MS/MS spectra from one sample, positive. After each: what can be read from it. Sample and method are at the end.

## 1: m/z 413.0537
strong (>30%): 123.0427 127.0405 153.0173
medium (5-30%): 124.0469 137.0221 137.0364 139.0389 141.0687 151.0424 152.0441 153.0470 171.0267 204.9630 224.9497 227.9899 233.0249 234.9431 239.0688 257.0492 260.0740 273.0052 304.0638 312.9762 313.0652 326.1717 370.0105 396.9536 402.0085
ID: Low-mass fragments fit 139.0389 C7H7O3+. Formula: undetermined. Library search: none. Eluted at 6.1 min.

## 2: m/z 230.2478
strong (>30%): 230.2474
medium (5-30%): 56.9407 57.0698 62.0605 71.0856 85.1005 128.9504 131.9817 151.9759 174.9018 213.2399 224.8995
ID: Ion formula probably C14H32NO+. Eluted at 12.2 min.

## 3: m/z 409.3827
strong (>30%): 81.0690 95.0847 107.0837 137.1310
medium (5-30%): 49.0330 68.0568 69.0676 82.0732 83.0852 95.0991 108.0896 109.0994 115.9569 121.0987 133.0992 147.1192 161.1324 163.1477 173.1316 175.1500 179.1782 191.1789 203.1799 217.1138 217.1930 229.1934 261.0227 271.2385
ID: Ion formula probably C30H49+. Eluted at 19.3 min.

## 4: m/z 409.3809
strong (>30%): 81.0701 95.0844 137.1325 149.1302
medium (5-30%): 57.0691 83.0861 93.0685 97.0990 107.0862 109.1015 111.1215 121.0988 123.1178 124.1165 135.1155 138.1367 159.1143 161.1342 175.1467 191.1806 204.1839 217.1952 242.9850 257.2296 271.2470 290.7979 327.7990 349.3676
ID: Ion formula probably C30H49+. This scan alone may not settle the call. Eluted at 20.1 min.

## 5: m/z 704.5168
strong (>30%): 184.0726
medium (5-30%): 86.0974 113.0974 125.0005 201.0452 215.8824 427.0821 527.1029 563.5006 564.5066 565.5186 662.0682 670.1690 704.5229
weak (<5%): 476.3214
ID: Ion formula probably C38H75NO8P+. This scan alone may not settle the call. Eluted at 22.1 min.

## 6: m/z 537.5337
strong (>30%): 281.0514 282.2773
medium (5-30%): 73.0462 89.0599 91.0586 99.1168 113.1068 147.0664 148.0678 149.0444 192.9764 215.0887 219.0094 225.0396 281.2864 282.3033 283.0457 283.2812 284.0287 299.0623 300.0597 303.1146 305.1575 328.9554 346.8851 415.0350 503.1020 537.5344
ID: Low-mass fragments fit 113.1068 C6H13N2+, 99.1168 C7H15+, 89.0599 C4H9O2+. Formula: undetermined. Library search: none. Eluted at 27.2 min.

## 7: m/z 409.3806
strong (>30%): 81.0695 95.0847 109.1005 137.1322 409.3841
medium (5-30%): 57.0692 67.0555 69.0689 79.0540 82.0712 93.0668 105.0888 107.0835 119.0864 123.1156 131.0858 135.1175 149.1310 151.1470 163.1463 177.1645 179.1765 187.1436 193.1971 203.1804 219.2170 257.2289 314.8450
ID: The ion is C30H49+. This scan alone may not settle the call. Eluted at 27.3 min.

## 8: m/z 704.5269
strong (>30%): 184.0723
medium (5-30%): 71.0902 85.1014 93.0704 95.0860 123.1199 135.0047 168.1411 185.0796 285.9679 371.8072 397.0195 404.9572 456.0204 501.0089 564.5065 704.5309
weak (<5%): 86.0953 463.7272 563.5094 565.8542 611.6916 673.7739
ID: Low-mass fragments fit 95.0860 C7H11+, 85.1014 C6H13+. Formula: undetermined. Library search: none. Eluted at 27.3 min.

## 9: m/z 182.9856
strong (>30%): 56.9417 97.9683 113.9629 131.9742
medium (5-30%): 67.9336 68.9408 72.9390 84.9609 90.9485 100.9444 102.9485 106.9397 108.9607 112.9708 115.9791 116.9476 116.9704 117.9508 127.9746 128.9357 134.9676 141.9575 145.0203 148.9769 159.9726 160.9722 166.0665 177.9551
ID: Likely inorganic or metal-containing ion. Eluted at 27.7 min.

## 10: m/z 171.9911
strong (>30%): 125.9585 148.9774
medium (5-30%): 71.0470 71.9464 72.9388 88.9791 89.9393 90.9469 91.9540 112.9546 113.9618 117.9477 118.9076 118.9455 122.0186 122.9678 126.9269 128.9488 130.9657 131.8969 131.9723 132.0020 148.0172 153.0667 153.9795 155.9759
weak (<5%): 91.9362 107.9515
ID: Likely inorganic or metal-containing ion. Eluted at 28.1 min.

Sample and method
Organism: Nepenthes x ventrata
Acquired on: Bruker Daltonics maXis series
Time: 72 h
Method: concentrated injection, positive mode
Extract: polar (methanol buffer)
Treatment: fed Drosophila melanogaster
Material: pitcher tissue
Dataset: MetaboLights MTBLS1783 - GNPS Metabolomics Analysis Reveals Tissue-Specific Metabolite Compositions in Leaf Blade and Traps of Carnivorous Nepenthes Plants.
